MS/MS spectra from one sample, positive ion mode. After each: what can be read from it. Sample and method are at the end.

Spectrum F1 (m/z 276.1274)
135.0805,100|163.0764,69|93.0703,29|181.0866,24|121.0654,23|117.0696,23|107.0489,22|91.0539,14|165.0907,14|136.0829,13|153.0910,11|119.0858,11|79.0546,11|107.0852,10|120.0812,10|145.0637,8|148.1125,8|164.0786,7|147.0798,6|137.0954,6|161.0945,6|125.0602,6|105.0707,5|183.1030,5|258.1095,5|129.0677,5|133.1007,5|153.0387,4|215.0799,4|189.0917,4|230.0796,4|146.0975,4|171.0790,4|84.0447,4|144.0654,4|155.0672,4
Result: Best ion formula, uncertain: C12H22NO4S+. Confidence 0.66. Observed at 161 s.
Fragment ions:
  m/z 189.0917 C12H13O2+
  m/z 183.1030 C10H15O3+
  m/z 181.0866 C10H13O3+
  m/z 165.0907 C10H13O2+
  m/z 163.0764 C10H11O2+
  m/z 153.0910 C9H13O2+
  m/z 147.0798 C10H11O+
  m/z 135.0805 C9H11O+
  m/z 133.1007 C10H13+
  m/z 125.0602 C7H9O2+
  m/z 121.0654 C8H9O+
  m/z 119.0858 C9H11+
  m/z 117.0696 C9H9+
  m/z 107.0852 C8H11+
  m/z 107.0489 C7H7O+
  m/z 105.0707 C8H9+
  m/z 93.0703 C7H9+
  m/z 91.0539 C7H7+
  m/z 79.0546 C6H7+

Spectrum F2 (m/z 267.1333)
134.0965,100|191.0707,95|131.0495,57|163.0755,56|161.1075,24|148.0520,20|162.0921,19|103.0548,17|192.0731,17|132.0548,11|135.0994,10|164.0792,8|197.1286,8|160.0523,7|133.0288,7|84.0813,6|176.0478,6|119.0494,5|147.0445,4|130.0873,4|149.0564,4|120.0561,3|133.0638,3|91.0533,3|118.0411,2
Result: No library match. No confident formula. By mass alone: 161.1075 C10H13N2+, 134.0965 C9H12N+, 103.0548 C8H7+, 84.0813 C5H10N+. Observed at 194 s.

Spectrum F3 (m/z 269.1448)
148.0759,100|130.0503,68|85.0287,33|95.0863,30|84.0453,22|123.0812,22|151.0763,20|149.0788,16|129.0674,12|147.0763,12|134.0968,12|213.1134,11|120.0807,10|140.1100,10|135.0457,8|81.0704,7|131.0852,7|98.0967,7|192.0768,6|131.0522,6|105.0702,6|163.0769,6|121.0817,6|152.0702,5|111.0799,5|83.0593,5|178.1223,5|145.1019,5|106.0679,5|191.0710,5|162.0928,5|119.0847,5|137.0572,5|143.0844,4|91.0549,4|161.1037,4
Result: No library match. No confident formula. By mass alone: 147.0763 C5H11N2O3+, 134.0968 C9H12N+, 120.0807 C8H10N+, 98.0967 C6H12N+. Observed at 175 s.

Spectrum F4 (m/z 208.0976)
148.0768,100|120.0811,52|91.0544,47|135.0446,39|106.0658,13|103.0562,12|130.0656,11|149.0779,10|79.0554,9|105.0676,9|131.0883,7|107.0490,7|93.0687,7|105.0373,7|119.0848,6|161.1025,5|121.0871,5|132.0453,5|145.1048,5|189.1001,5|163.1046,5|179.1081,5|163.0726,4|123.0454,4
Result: Likely formula C11H13NO3 ([M+H]+, ion C11H14NO3+). Confidence 0.85. Observed at 169 s.
Fragment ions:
  m/z 148.0768 C9H10NO+
  m/z 135.0446 C8H7O2+
  m/z 132.0453 C8H6NO+
  m/z 130.0656 C9H8N+
  m/z 120.0811 C8H10N+
  m/z 107.0490 C7H7O+
  m/z 106.0658 C7H8N+
  m/z 91.0544 C7H7+
  m/z 79.0554 C6H7+

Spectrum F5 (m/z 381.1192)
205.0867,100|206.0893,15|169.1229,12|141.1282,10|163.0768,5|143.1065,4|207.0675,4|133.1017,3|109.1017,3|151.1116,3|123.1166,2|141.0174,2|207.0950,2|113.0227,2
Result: Best ion formula, uncertain: C18H21O9+. Confidence 0.83. Observed at 180 s.
Fragment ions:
  m/z 205.0867 C12H13O3+
  m/z 169.1229 C10H17O2+
  m/z 143.1065 C8H15O2+

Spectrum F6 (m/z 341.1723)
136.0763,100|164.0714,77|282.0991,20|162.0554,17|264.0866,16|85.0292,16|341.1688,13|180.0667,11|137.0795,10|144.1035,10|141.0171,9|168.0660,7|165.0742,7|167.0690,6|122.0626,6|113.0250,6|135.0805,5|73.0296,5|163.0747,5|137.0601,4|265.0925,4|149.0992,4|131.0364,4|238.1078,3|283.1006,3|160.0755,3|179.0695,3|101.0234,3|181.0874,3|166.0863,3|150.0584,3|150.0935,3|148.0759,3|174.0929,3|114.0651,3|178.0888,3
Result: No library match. No confident formula. Precursor loses C3H9N to 282.0991. By mass alone: 168.0660 C8H10NO3+, 136.0763 C8H10NO+, 135.0805 C9H11O+. Observed at 154 s.

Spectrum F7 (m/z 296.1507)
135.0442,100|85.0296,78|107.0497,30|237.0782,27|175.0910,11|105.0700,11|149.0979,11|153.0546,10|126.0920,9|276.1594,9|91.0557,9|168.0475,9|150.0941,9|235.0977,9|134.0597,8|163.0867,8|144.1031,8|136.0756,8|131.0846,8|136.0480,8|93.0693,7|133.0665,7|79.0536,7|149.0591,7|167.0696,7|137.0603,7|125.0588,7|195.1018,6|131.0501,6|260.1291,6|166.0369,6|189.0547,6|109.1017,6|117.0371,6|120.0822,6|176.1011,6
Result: Composition C15H22NO5+; not identified further. A better scan would help confirm this. Confidence 0.96. Observed at 181 s.
Fragment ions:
  m/z 260.1291 C15H18NO3+
  m/z 235.0977 C13H15O4+
  m/z 195.1018 C11H15O3+
  m/z 153.0546 C8H9O3+
  m/z 144.1031 C7H14NO2+
  m/z 137.0603 C8H9O2+
  m/z 136.0756 C8H10NO+
  m/z 135.0442 C8H7O2+
  m/z 134.0597 C8H8NO+
  m/z 131.0501 C9H7O+
  m/z 126.0920 C7H12NO+
  m/z 109.1017 C8H13+
  m/z 107.0497 C7H7O+
  m/z 105.0700 C8H9+
  m/z 93.0693 C7H9+
  m/z 85.0296 C4H5O2+
  m/z 79.0536 C6H7+

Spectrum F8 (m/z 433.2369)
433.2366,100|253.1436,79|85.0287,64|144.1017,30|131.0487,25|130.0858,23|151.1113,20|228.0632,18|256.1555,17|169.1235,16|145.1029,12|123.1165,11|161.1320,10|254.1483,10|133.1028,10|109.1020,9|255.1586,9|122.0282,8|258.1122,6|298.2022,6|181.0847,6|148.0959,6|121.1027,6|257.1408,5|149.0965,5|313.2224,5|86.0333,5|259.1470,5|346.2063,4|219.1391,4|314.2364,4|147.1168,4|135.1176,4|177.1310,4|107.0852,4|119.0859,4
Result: Best ion formula, uncertain: C20H37N2O6S+. Confidence 0.74. Observed at 194 s.
Fragment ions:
  m/z 433.2366 C20H37N2O6S+ precursor
  m/z 346.2063 C17H32NO4S+
  m/z 298.2022 C16H28NO4+
  m/z 256.1555 C13H22NO4+
  m/z 253.1436 C14H21O4+
  m/z 228.0632 C10H12O6+•
  m/z 219.1391 C14H19O2+
  m/z 177.1310 C9H21OS+
  m/z 169.1235 C10H17O2+
  m/z 161.1320 C12H17+
  m/z 151.1113 C10H15O+
  m/z 149.0965 C10H13O+
  m/z 147.1168 C11H15+
  m/z 144.1017 C7H14NO2+
  m/z 135.1176 C10H15+
  m/z 131.0487 C9H7O+
  m/z 130.0858 C6H12NO2+
  m/z 123.1165 C9H15+
  m/z 122.0282 C3H8NO2S+
  m/z 119.0859 C9H11+
  m/z 109.1020 C8H13+
  m/z 107.0852 C8H11+
  m/z 85.0287 C4H5O2+

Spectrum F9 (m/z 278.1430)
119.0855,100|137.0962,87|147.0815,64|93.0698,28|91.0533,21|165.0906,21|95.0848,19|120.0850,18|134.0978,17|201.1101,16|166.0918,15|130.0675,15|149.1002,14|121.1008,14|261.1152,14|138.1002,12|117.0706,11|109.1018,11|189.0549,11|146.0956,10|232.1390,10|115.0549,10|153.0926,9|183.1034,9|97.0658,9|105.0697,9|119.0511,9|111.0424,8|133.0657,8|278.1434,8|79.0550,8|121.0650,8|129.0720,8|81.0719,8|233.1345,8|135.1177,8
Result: Likely formula C12H20O4S ([M+NH4]+, ion C12H24NO4S+). Confidence 0.70. Observed at 178 s.
Fragment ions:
  m/z 278.1434 C12H24NO4S+ precursor
  m/z 165.0906 C10H13O2+
  m/z 149.1002 C7H17OS+
  m/z 147.0815 C10H11O+
  m/z 137.0962 C9H13O+
  m/z 135.1177 C10H15+
  m/z 133.0657 C9H9O+
  m/z 121.1008 C9H13+
  m/z 121.0650 C8H9O+
  m/z 119.0855 C9H11+
  m/z 117.0706 C9H9+
  m/z 115.0549 C9H7+
  m/z 109.1018 C8H13+
  m/z 105.0697 C8H9+
  m/z 97.0658 C6H9O+
  m/z 95.0848 C7H11+
  m/z 93.0698 C7H9+
  m/z 79.0550 C6H7+

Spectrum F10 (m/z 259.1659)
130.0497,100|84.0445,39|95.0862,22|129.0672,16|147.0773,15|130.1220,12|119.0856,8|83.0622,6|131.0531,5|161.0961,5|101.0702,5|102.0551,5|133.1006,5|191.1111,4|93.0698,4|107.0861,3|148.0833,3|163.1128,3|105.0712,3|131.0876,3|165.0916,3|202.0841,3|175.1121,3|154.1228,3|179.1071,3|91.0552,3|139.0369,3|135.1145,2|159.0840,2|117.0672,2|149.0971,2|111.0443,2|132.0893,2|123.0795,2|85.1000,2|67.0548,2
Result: [M+H]+ of C12H22N2O4; a weak lead is 4-methylhexanoylglutamine, CCC(C)CCC(=O)NC(CCC(N)=O)C(=O)O or something close to it. Likely class: Carboxylic acids and derivatives. Confidence 0.52. Observed at 190 s.
Possible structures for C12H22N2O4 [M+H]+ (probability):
  Gln-C7:0, CCCCCCC(=O)NC(CCC(N)=O)C(=O)O, p=30%
  4-methylhexanoylglutamine, CCC(C)CCC(=O)NC(CCC(N)=O)C(=O)O, p=14%
  CC(C)CCCC(=O)NC(CCC(N)=O)C(=O)O (in silico), p=4%
  other, p=52%
Fragment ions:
  m/z 161.0961 C11H13O+
  m/z 147.0773 C5H11N2O3+
  m/z 133.1006 C10H13+
  m/z 130.0497 C5H8NO3+
  m/z 119.0856 C9H11+
  m/z 102.0551 C4H8NO2+
  m/z 101.0702 C4H9N2O+
  m/z 95.0862 C7H11+
  m/z 84.0445 C4H6NO+

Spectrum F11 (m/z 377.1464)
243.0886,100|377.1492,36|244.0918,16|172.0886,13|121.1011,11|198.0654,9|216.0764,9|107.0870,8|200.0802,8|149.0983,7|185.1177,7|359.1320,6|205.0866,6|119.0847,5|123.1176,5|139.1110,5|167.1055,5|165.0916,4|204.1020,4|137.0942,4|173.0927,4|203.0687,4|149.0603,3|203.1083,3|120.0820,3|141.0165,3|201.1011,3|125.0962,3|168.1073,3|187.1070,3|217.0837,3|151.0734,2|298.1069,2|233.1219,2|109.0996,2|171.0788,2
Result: [M+H]+ of C17H20N4O6, probably Riboflavin, Cc1cc2nc3c(=O)[nH]c(=O)nc-3n(CC(O)C(O)C(O)CO)c2cc1C. Confidence 0.89. Observed at 166 s.
Possible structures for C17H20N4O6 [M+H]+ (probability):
  Riboflavin, Cc1cc2nc3c(=O)[nH]c(=O)nc-3n(CC(O)C(O)C(O)CO)c2cc1C, p=89%
  other, p=11%
Fragment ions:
  m/z 377.1492 C17H21N4O6+ precursor
  m/z 243.0886 C12H11N4O2+ (piece *n1c2nc(=O)[nH]c(=O)c-2nc2cc(C)c(C)cc21)
  m/z 216.0764 C11H10N3O2+
  m/z 205.0866 C12H13O3+
  m/z 204.1020 C12H14NO2+
  m/z 185.1177 C10H17O3+
  m/z 172.0886 C12H12O+•
  m/z 165.0916 C10H13O2+
  m/z 123.1176 C9H15+
  m/z 121.1011 C9H13+

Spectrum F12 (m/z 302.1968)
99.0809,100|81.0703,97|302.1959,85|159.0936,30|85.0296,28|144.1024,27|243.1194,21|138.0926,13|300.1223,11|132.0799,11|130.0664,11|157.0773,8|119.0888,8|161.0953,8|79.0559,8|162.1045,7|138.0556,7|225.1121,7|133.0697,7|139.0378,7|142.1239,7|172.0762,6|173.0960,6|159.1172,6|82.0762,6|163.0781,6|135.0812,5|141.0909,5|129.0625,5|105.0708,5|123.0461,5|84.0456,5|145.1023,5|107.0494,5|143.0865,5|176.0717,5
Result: Likely formula C15H27NO5 ([M+H]+, ion C15H28NO5+). A better scan would help confirm this. Confidence 0.87. Observed at 159 s.
Possible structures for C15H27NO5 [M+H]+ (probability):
  CC1CCCC(CC(=O)OC(CC(=O)[O-])C[N+](C)(C)C)O1 (in silico), p=11%
  CCC1CCC(CC(=O)OC(CC(=O)[O-])C[N+](C)(C)C)O1 (in silico), p=3%
  other, p=86%
Fragment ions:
  m/z 302.1959 C15H28NO5+ precursor
  m/z 225.1121 C12H17O4+
  m/z 173.0960 C12H13O+
  m/z 159.1172 C12H15+
  m/z 145.1023 C11H13+
  m/z 144.1024 C7H14NO2+
  m/z 143.0865 C11H11+
  m/z 142.1239 C8H16NO+
  m/z 141.0909 C8H13O2+
  m/z 138.0926 C8H12NO+
  m/z 138.0556 C7H8NO2+
  m/z 135.0812 C9H11O+
  m/z 130.0664 C9H8N+
  m/z 107.0494 C7H7O+
  m/z 105.0708 C8H9+
  m/z 99.0809 C6H11O+
  m/z 85.0296 C4H5O2+
  m/z 81.0703 C6H9+

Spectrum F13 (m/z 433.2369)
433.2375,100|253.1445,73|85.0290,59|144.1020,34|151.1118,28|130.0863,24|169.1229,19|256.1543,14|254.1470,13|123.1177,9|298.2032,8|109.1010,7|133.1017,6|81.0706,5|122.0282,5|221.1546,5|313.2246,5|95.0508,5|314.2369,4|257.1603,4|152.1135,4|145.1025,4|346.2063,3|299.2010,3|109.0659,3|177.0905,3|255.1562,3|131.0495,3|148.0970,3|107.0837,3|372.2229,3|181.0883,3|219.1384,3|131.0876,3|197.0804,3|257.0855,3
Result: Best ion formula, uncertain: C20H37N2O6S+. Confidence 0.74. Observed at 195 s.
Fragment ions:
  m/z 433.2375 C20H37N2O6S+ precursor
  m/z 346.2063 C17H32NO4S+
  m/z 256.1543 C13H22NO4+
  m/z 255.1562 C9H23N2O6+
  m/z 253.1445 C14H21O4+
  m/z 221.1546 C14H21O2+
  m/z 177.0905 C11H13O2+
  m/z 169.1229 C10H17O2+
  m/z 151.1118 C10H15O+
  m/z 148.0970 C6H14NO3+
  m/z 144.1020 C7H14NO2+
  m/z 133.1017 C10H13+
  m/z 131.0495 C9H7O+
  m/z 130.0863 C6H12NO2+
  m/z 123.1177 C9H15+
  m/z 122.0282 C3H8NO2S+
  m/z 109.1010 C8H13+
  m/z 109.0659 C7H9O+
  m/z 85.0290 C4H5O2+
  m/z 81.0706 C6H9+

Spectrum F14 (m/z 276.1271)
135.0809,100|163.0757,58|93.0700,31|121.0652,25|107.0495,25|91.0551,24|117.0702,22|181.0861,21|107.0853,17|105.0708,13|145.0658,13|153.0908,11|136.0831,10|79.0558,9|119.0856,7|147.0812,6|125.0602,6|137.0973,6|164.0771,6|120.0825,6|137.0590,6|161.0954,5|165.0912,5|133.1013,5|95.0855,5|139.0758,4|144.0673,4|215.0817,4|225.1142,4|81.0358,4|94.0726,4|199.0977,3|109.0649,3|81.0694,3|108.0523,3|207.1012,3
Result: Best ion formula, uncertain: C12H22NO4S+. Confidence 0.66. Observed at 162 s.
Fragment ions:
  m/z 181.0861 C10H13O3+
  m/z 165.0912 C10H13O2+
  m/z 163.0757 C10H11O2+
  m/z 153.0908 C9H13O2+
  m/z 147.0812 C10H11O+
  m/z 145.0658 C10H9O+
  m/z 139.0758 C8H11O2+
  m/z 137.0973 C9H13O+
  m/z 135.0809 C9H11O+
  m/z 133.1013 C10H13+
  m/z 125.0602 C7H9O2+
  m/z 121.0652 C8H9O+
  m/z 119.0856 C9H11+
  m/z 117.0702 C9H9+
  m/z 107.0853 C8H11+
  m/z 107.0495 C7H7O+
  m/z 105.0708 C8H9+
  m/z 95.0855 C7H11+
  m/z 93.0700 C7H9+
  m/z 91.0551 C7H7+

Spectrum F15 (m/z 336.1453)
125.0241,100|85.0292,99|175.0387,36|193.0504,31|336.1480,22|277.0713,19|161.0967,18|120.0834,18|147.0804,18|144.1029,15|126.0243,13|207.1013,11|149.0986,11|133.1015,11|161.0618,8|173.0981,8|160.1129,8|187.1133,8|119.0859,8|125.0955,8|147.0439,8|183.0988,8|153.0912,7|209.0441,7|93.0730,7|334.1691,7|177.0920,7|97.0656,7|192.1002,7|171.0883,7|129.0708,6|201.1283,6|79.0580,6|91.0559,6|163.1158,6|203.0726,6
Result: Likely formula C17H21NO6 ([M+H]+, ion C17H22NO6+). Confidence 0.75. Observed at 192 s.
Fragment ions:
  m/z 336.1480 C17H22NO6+ precursor
  m/z 277.0713 C14H13O6+
  m/z 209.0441 C10H9O5+
  m/z 207.1013 C12H15O3+
  m/z 201.1283 C14H17O+
  m/z 193.0504 C10H9O4+
  m/z 177.0920 C11H13O2+
  m/z 175.0387 C10H7O3+
  m/z 161.0967 C11H13O+
  m/z 160.1129 C11H14N+
  m/z 153.0912 C9H13O2+
  m/z 147.0804 C10H11O+
  m/z 147.0439 C9H7O2+
  m/z 144.1029 C7H14NO2+
  m/z 133.1015 C10H13+
  m/z 129.0708 C10H9+
  m/z 125.0955 C8H13O+
  m/z 125.0241 C6H5O3+
  m/z 119.0859 C9H11+
  m/z 97.0656 C6H9O+
  m/z 85.0292 C4H5O2+

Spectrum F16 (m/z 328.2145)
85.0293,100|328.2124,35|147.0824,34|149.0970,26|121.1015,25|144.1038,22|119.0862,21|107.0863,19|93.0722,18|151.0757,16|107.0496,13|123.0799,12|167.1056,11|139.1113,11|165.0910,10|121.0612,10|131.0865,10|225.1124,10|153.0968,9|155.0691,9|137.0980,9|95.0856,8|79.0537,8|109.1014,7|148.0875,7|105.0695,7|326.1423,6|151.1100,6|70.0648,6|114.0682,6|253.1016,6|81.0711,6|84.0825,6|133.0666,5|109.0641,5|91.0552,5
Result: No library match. No confident formula. By mass alone: 149.0970 C10H13O+, 121.1015 C9H13+, 119.0862 C9H11+, 109.1014 C8H13+, 107.0863 C8H11+, 107.0496 C7H7O+, 95.0856 C7H11+, 70.0648 C4H8N+. Observed at 170 s.

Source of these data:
Source: Homo sapiens
MS platform: maXis
Study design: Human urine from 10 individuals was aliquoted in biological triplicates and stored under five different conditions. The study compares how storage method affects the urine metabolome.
Sample metadata: treatment: storage in fridge for 24 hours; material: urine
Title: Urine Storage Study 5.16.22
Repository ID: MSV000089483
